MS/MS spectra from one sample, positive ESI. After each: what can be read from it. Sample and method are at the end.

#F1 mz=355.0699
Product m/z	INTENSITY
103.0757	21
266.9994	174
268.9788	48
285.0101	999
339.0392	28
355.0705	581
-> Likely siloxane background ion. Retention 61.0 min.

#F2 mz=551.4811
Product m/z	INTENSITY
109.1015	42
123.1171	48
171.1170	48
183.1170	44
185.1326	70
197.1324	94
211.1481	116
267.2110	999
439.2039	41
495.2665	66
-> Best ion formula, uncertain: C38H63O2+. Retention 61.1 min.
Possible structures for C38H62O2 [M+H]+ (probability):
- CCCCCCCCCCCCCCCCCC(=O)OCC=C(C)C=CC=C(C)C=CC1=C(C)C=CCC1(C)C (in silico) 0.18
- not listed 0.82
Peak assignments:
- 267.2110 C20H27+
- 211.1481 C16H19+
- 197.1324 C15H17+
- 185.1326 C14H17+
- 183.1170 C14H15+
- 171.1170 C13H15+
- 123.1171 C9H15+
- 109.1015 C8H13+

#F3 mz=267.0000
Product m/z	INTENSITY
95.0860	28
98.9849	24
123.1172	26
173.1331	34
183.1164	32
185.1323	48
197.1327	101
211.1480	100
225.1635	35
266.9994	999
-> No confident match or formula. Retention 61.1 min.

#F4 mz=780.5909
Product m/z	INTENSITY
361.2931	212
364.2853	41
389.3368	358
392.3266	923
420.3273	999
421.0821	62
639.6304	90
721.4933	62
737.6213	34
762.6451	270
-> Best ion formula, uncertain: C45H83NO7P+. This scan alone may not settle the call. Retention 61.3 min.

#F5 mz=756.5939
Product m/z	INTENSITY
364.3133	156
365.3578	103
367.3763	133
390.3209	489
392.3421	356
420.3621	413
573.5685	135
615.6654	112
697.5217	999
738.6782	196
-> Best ion formula, uncertain: C43H83NO7P+. This scan alone may not settle the call. Retention 61.3 min.

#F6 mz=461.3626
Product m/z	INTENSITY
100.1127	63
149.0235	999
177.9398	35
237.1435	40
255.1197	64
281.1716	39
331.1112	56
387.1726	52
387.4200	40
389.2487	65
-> C29H49O4+; most likely C29H48O4 as [M+H]+. No structure assigned. This scan alone may not settle the call. Retention 61.4 min.
Possible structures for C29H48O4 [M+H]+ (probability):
- 1-O-decyl 2-O-undecyl benzene-1,2-dicarboxylate, CCCCCCCCCCCOC(=O)c1ccccc1C(=O)OCCCCCCCCCC 0.18
- 2-henicosoxycarbonylbenzoic acid, CCCCCCCCCCCCCCCCCCCCCOC(=O)c1ccccc1C(=O)O 0.07
- 1-O-decyl 2-O-(9-methyldecyl) benzene-1,2-dicarboxylate, CCCCCCCCCCOC(=O)c1ccccc1C(=O)OCCCCCCCCC(C)C 0.03
- not listed 0.72
Peak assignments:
- 149.0235 C8H5O3+

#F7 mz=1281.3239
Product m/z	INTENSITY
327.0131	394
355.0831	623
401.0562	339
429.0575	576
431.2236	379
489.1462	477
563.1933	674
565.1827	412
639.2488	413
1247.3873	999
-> Best ion formula, uncertain: C70H57O24+. Retention 61.8 min.

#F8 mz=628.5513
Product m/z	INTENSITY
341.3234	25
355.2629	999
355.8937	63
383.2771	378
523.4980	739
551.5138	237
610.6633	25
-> Best ion formula, uncertain: C37H74NO6+. Some main peaks are unassigned, so the spectrum may be mixed. Retention 61.9 min.

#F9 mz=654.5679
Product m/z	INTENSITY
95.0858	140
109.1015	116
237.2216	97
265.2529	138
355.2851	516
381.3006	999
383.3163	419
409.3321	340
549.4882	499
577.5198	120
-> Best ion formula, uncertain: C39H76NO6+. Retention 62.1 min.
Peak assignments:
- 577.5198 C37H69O4+ (loss of C2H7NO2)
- 549.4882 C35H65O4+ (loss of C4H11NO2)
- 409.3321 C25H45O4+
- 383.3163 C23H43O4+
- 381.3006 C23H41O4+
- 355.2851 C21H39O4+
- 265.2529 C18H33O+
- 237.2216 C16H29O+
- 109.1015 C8H13+
- 95.0858 C7H11+

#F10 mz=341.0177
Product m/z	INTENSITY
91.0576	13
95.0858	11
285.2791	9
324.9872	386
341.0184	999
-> Tentative formulas, best first: C14H14ClN2O2S2+ 0.37; C10H13O11S+ 0.15. Retention 62.3 min.

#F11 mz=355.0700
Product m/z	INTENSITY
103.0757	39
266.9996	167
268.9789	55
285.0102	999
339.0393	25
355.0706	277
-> Likely siloxane background ion. Retention 62.4 min.

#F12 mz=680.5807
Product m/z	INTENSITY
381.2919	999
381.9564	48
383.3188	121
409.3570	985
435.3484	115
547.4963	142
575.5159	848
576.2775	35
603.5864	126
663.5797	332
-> Composition C41H78NO6+; not identified further. This scan alone may not settle the call. Retention 62.4 min.

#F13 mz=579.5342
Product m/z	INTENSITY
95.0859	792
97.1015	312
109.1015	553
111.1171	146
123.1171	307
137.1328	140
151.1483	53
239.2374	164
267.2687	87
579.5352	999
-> Best ion formula, uncertain: C37H71O4+. Retention 62.5 min.
Peak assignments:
- 579.5352 C37H71O4+ (precursor)
- 267.2687 C18H35O+
- 239.2374 C16H31O+
- 151.1483 C11H19+
- 137.1328 C10H17+
- 123.1171 C9H15+
- 111.1171 C8H15+
- 109.1015 C8H13+
- 97.1015 C7H13+
- 95.0859 C7H11+

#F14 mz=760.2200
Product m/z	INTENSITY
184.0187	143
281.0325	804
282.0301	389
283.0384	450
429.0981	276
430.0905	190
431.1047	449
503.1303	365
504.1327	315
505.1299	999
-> Likely siloxane background ion. This scan alone may not settle the call. Retention 62.5 min.

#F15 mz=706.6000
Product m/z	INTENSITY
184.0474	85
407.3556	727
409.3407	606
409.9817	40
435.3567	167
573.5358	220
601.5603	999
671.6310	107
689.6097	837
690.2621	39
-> Composition C43H80NO6+; not identified further. This scan alone may not settle the call. Retention 62.8 min.

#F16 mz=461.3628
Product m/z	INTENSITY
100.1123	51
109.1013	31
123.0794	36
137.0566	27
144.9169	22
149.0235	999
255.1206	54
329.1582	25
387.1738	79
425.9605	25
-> C29H49O4+; most likely C29H48O4 as [M+H]+. No structure assigned. Retention 62.8 min.
Possible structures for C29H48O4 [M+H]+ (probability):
- 1-O-decyl 2-O-undecyl benzene-1,2-dicarboxylate, CCCCCCCCCCCOC(=O)c1ccccc1C(=O)OCCCCCCCCCC 0.16
- 2-henicosoxycarbonylbenzoic acid, CCCCCCCCCCCCCCCCCCCCCOC(=O)c1ccccc1C(=O)O 0.10
- 2-O-heptan-2-yl 1-O-tetradecyl benzene-1,2-dicarboxylate, CCCCCCCCCCCCCCOC(=O)c1ccccc1C(=O)OC(C)CCCCC 0.03
- not listed 0.71
Peak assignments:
- 149.0235 C8H5O3+

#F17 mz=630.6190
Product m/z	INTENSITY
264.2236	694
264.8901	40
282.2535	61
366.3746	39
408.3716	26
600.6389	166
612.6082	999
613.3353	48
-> Probably Cer 42:2;O2, C42H81NO3, as [M+H-H2O]+. This scan alone may not settle the call. Retention 62.9 min.
Peak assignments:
- 612.6082 C42H78NO+ (loss of H2O)

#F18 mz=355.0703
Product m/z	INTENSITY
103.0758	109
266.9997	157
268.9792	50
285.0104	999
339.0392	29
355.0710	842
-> Likely siloxane background ion. Retention 63.5 min.

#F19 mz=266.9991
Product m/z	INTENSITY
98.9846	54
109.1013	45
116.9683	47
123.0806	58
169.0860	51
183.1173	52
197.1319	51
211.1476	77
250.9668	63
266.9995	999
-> Not annotated. Retention 63.6 min.

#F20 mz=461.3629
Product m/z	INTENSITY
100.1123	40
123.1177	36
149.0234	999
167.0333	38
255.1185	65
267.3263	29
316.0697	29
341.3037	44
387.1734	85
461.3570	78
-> C29H49O4+; most likely C29H48O4 as [M+H]+. No structure assigned. Retention 63.9 min.
Possible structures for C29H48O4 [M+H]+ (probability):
- 1-O-decyl 2-O-undecyl benzene-1,2-dicarboxylate, CCCCCCCCCCCOC(=O)c1ccccc1C(=O)OCCCCCCCCCC 0.16
- 2-henicosoxycarbonylbenzoic acid, CCCCCCCCCCCCCCCCCCCCCOC(=O)c1ccccc1C(=O)O 0.10
- 2-O-heptan-2-yl 1-O-tetradecyl benzene-1,2-dicarboxylate, CCCCCCCCCCCCCCOC(=O)c1ccccc1C(=O)OC(C)CCCCC 0.03
- not listed 0.71
Peak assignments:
- 149.0234 C8H5O3+

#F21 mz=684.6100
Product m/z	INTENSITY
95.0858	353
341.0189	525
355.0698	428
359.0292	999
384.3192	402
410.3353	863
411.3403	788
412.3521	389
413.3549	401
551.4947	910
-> By mass alone: 95.0858 C7H11+. Retention 64.1 min.

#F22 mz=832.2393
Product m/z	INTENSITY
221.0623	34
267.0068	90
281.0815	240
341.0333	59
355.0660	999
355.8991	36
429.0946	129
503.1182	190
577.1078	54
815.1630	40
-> Likely siloxane background ion. This scan alone may not settle the call. Retention 64.4 min.

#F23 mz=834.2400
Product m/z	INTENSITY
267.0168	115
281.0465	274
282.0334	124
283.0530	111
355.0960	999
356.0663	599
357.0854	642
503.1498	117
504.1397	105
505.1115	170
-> Likely siloxane background ion. This scan alone may not settle the call. Retention 64.4 min.

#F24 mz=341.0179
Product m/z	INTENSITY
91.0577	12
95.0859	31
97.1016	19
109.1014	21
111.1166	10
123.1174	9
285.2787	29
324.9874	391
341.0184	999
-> By mass alone: 109.1014 C8H13+, 95.0859 C7H11+. Tentative formulas, best first: C10H15O9P2+ 0.26. Retention 64.5 min.

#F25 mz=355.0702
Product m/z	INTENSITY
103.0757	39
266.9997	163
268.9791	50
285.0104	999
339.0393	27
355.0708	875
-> Likely siloxane background ion. Retention 64.6 min.

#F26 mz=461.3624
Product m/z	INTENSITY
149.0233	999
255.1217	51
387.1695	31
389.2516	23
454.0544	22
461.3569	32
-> C29H49O4+; most likely C29H48O4 as [M+H]+. No structure assigned. This scan alone may not settle the call. Retention 65.4 min.
Possible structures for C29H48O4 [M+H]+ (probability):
- 1-O-decyl 2-O-undecyl benzene-1,2-dicarboxylate, CCCCCCCCCCCOC(=O)c1ccccc1C(=O)OCCCCCCCCCC 0.13
- 2-henicosoxycarbonylbenzoic acid, CCCCCCCCCCCCCCCCCCCCCOC(=O)c1ccccc1C(=O)O 0.08
- not listed 0.79
Peak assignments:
- 149.0233 C8H5O3+

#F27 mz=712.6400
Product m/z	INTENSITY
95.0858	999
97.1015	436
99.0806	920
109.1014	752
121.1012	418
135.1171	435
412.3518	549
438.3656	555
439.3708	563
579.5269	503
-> By mass alone: 135.1171 C10H15+, 121.1012 C9H13+, 109.1014 C8H13+, 99.0806 C6H11O+, 97.1015 C7H13+, 95.0858 C7H11+. Retention 65.7 min.

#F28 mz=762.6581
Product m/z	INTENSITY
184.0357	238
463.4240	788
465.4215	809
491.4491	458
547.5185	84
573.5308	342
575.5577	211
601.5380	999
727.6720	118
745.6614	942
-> Composition C47H88NO6+; not identified further. This scan alone may not settle the call. Retention 66.1 min.

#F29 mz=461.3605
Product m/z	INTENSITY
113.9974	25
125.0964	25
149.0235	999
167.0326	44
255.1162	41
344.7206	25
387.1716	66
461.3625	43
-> C29H49O4+; most likely C29H48O4 as [M+H]+. No structure assigned. Likely class: Benzene and substituted derivatives. Retention 66.6 min.
Possible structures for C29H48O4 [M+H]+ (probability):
- 1-O-decyl 2-O-undecyl benzene-1,2-dicarboxylate, CCCCCCCCCCCOC(=O)c1ccccc1C(=O)OCCCCCCCCCC 0.16
- 2-henicosoxycarbonylbenzoic acid, CCCCCCCCCCCCCCCCCCCCCOC(=O)c1ccccc1C(=O)O 0.10
- 2-O-heptan-2-yl 1-O-tetradecyl benzene-1,2-dicarboxylate, CCCCCCCCCCCCCCOC(=O)c1ccccc1C(=O)OC(C)CCCCC 0.03
- not listed 0.71
Peak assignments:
- 461.3625 C29H49O4+ (precursor)
- 149.0235 C8H5O3+

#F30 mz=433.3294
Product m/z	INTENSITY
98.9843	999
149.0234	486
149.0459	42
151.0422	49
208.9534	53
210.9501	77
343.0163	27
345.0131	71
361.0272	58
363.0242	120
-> Best ion formula, uncertain: C27H45O4+. Some main peaks are unassigned, so the spectrum may be mixed. Retention 66.7 min.

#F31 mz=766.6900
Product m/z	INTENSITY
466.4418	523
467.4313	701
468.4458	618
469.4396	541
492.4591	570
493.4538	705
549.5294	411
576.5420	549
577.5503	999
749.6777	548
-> Composition C47H92NO6+; not identified further. This scan alone may not settle the call. Retention 67.1 min.

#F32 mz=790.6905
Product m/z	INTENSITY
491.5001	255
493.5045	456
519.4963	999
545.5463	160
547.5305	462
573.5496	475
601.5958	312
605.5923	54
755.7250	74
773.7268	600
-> Composition C49H92NO6+; not identified further. This scan alone may not settle the call. Retention 67.2 min.

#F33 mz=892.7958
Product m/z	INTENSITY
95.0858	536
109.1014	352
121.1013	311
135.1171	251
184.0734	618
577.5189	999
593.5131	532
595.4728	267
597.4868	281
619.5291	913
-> By mass alone: 135.1171 C10H15+, 121.1013 C9H13+, 109.1014 C8H13+, 95.0858 C7H11+. Retention 67.5 min.

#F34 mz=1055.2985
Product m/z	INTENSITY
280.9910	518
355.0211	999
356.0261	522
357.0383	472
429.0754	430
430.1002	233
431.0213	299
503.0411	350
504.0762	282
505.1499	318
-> Likely siloxane background ion. This scan alone may not settle the call. Retention 67.7 min.

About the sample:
Sample origin: Mus musculus
Acquired on: LTQ Orbitrap Velos
Material: lung
Method: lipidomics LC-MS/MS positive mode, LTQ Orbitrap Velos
Time: 2 days
Project: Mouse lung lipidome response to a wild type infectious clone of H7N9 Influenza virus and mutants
Keywords: omics, lipidomics, H7N9
